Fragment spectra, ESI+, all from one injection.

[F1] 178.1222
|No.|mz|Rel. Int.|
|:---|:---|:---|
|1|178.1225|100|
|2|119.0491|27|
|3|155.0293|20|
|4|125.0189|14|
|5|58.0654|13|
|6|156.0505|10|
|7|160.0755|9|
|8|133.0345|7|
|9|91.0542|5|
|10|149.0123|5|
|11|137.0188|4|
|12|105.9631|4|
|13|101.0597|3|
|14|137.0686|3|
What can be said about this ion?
Ion formula probably C11H16NO+. RT 133 s.

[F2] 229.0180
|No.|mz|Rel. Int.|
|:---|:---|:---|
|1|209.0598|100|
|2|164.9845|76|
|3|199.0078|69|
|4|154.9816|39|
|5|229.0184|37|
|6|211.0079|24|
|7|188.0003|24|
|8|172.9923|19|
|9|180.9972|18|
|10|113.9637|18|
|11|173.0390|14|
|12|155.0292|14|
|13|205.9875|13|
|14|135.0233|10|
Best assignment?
Likely iron adduct ion: FeC5H17O4S+. This scan alone may not settle the call. RT 134 s.

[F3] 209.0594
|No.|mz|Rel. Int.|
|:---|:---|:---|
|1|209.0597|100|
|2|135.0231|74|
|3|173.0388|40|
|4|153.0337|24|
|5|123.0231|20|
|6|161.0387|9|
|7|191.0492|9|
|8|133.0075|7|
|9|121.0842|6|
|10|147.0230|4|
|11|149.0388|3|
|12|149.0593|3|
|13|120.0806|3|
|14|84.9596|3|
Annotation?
Losses from the precursor: H2O to 191.0492, 2 H2O to 173.0388. Formula candidates: C14H9O2+ (70% of fragment height). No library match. RT 135 s.

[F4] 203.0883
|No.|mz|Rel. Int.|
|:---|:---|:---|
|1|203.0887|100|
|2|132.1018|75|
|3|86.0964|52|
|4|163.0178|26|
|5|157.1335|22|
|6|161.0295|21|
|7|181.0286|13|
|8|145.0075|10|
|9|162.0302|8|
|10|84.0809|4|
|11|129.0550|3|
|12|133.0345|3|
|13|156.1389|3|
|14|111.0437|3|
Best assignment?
Formula: undetermined. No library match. RT 135 s.

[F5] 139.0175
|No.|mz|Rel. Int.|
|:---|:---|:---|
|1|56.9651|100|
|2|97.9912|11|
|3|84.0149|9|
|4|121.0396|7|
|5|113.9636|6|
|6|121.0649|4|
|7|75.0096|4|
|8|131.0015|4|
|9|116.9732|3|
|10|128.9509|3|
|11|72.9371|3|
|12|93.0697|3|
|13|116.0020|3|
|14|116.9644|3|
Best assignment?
Likely calcium adduct ion: CaC4H7N2O+. RT 138 s.

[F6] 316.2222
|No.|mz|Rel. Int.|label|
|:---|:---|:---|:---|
|1|100.0756|100|C5H10NO+|
|2|316.2228|96|C15H30N3O4+ (precursor)|
|3|200.1275|20|C10H18NO3+|
|4|144.1018|13|C7H14NO2+|
|5|171.1495|13|C9H19N2O+|
|6|86.0963|12|C5H12N+|
|7|116.0706|12|C5H10NO2+|
|8|84.0808|11|C5H10N+|
|9|72.0809|8|C4H10N+|
|10|70.0651|7|C4H8N+|
|11|217.1548|6|C10H21N2O3+ (C5H9NO lost)|
|12|129.1022|6|C6H13N2O+|
|13|260.1963|6|C12H26N3O3+ (C3H4O lost)|
|14|299.1962|5|C15H27N2O4+ (NH3 lost)|
Which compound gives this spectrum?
Ion formula probably C15H30N3O4+. The call may need more than this one scan. RT 138 s.

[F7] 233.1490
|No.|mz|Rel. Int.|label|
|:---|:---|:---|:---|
|1|74.0600|100|C3H8NO+|
|2|132.1019|36|C6H14NO2+|
|3|187.1440|27|C9H19N2O2+ (CH2O2 lost)|
|4|86.0964|19|C5H12N+|
|5|56.0498|7|C3H6N+|
|6|233.1499|7|C10H21N2O4+ (precursor)|
|7|101.0709|5|C4H9N2O+|
|8|164.9844|5||
|9|215.1385|5|C10H19N2O3+ (H2O lost)|
|10|151.9767|4||
|11|192.9793|3||
|12|58.0654|3||
|13|177.0341|3||
|14|169.1335|3||
Annotation?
Ion C10H21N2O4+, likely [M+H]+ of C10H20N2O4; structure open. Class: Carboxylic acids and derivatives. RT 140 s.
Chance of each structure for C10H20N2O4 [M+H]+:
  Threonylleucine, CC(C)CC(NC(=O)C(N)C(C)O)C(=O)O 30%
  Thr-Ile, CCC(C)C(NC(=O)C(N)C(C)O)C(=O)O 10%
  not listed 60%

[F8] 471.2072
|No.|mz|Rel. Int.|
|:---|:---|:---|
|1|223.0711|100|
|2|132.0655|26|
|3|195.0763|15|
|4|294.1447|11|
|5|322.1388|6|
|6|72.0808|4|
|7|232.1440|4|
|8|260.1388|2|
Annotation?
Small ions: 132.0655 C5H10NO3+. Formula candidates: C20H31N4O9+ (97% of fragment height). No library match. RT 141 s.

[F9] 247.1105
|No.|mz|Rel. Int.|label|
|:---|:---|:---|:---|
|1|116.0706|100|C5H10NO2+|
|2|104.0528|75|C4H10NS+|
|3|56.0498|21|C3H6N+|
|4|199.1075|10|C9H15N2O3+ (CH4S lost)|
|5|247.1106|9|C10H19N2O3S+ (precursor)|
|6|70.0652|9|C4H8N+|
|7|166.0861|7|C9H12NO2+ (CH7NOS lost)|
|8|212.0916|5||
|9|187.1074|5|C8H15N2O3+ (C2H4S lost)|
|10|86.0964|5|C5H12N+|
|11|141.1021|5|C7H13N2O+|
|12|87.0553|4|C3H7N2O+|
|13|61.0109|4|C2H5S+|
|14|182.0814|3||
Which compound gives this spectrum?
[M+H]+ of C10H18N2O3S; probably Methionylproline, CSCCC(N)C(=O)N1CCCC1C(=O)O or a near isomer. Class: Carboxylic acids and derivatives. RT 142 s.
Chance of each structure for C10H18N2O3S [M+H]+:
  Methionylproline, CSCCC(N)C(=O)N1CCCC1C(=O)O 75%
  not listed 25%

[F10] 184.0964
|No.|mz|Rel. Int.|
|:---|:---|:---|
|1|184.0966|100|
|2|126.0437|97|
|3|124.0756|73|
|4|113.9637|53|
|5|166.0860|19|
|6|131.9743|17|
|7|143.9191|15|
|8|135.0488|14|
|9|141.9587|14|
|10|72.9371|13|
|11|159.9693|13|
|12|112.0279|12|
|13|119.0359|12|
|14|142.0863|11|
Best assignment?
Ion formula probably C9H14NO3+. Much of the strong signal is not assigned to this ion. RT 143 s.

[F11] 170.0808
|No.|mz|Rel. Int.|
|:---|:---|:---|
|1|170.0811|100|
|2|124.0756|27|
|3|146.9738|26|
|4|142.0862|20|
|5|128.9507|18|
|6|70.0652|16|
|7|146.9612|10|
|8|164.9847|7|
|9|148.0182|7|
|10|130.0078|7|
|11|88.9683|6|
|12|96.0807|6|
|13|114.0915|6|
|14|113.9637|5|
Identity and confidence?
Ion formula probably C8H12NO3+. This scan alone may not settle the call. RT 143 s.

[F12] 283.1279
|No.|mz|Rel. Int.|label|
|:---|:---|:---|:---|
|1|152.0705|100|C8H10NO2+ (*Cc1c(CO)cnc(C)c1O)|
|2|283.1285|45|C13H19N2O5+ (precursor)|
|3|151.0865|16|C8H11N2O+|
|4|265.1179|12|C13H17N2O4+ (H2O lost)|
|5|140.0705|10|C7H10NO2+ (*c1c(CO)cnc(C)c1O)|
|6|247.1074|10|C13H15N2O3+ (2 H2O lost)|
|7|169.0971|7|C8H13N2O2+ (*NCc1c(CO)cnc(C)c1O)|
|8|134.0599|6|C8H8NO+|
|9|137.0794|4||
|10|136.0758|3||
|11|72.0808|2||
|12|114.0550|2||
Best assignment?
[M+H]+ of C13H18N2O5, probably Cc1ncc(CO)c(CNC(=O)CCCC(=O)O)c1O. Class: Pyridines and derivatives. RT 144 s.
Chance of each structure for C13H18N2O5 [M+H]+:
  Cc1ncc(CO)c(CNC(=O)CCCC(=O)O)c1O 80%
  not listed 20%

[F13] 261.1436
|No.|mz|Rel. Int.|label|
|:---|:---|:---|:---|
|1|197.1283|100|C10H17N2O2+ (CH2O2 + H2O lost)|
|2|86.0964|62|C5H12N+|
|3|132.1019|52|C6H14NO2+|
|4|242.1497|34||
|5|84.0443|28|C4H6NO+|
|6|162.0760|26|C6H12NO4+ (C5H9NO lost)|
|7|72.0808|24|C4H10N+|
|8|129.0656|21|C5H9N2O2+|
|9|143.1178|19|C7H15N2O+|
|10|243.1335|18|C11H19N2O4+ (H2O lost)|
|11|149.0123|14||
|12|144.0657|12|C6H10NO3+|
|13|83.0603|10|C4H7N2+|
|14|84.0808|9|C5H10N+|
Identity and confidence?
Ion C11H21N2O5+, likely [M+H]+ of C11H20N2O5; structure open. Class: Carboxylic acids and derivatives. This scan alone may not settle the call. RT 144 s.
Chance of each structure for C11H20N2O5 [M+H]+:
  glutamylisoleucine, CCC(C)C(NC(=O)C(N)CCC(=O)O)C(=O)O 7%
  gamma-Glu-Ile, CCC(C)C(NC(=O)CCC(N)C(=O)O)C(=O)O 4%
  Glu-Leu, CC(C)CC(NC(=O)C(N)CCC(=O)O)C(=O)O 4%
  not listed 85%

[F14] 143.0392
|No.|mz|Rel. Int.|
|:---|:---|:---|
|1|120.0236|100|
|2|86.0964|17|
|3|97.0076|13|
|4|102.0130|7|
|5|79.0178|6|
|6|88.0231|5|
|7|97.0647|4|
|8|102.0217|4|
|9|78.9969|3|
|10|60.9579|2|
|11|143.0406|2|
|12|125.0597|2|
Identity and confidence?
Formula: undetermined. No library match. RT 147 s.

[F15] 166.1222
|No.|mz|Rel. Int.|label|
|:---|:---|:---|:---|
|1|166.1225|100|C10H16NO+ (precursor)|
|2|120.0807|47|C8H10N+ (C2H6O lost)|
|3|84.9597|28||
|4|148.1120|13|C10H14N+ (H2O lost)|
|5|102.0218|12||
|6|125.9537|12||
|7|122.0964|8|C8H12N+ (C2H4O lost)|
|8|142.9669|7||
|9|138.1277|5|C9H16N+ (CO lost)|
|10|102.9700|4||
|11|92.0494|4|C6H6N+ (C4H10O lost)|
|12|93.0697|4|C7H9+ (C3H7NO lost)|
|13|75.0441|4||
|14|80.0495|4|C5H6N+ (C5H10O lost)|
What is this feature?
Ion formula probably C10H16NO+. RT 147 s.

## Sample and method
Organism or sample type: Felis chaus
Instrument: Q Exactive
Extract: 50% methanol
Material: feces
Method: LC-MS/MS, Q Exactive, DDA
Project: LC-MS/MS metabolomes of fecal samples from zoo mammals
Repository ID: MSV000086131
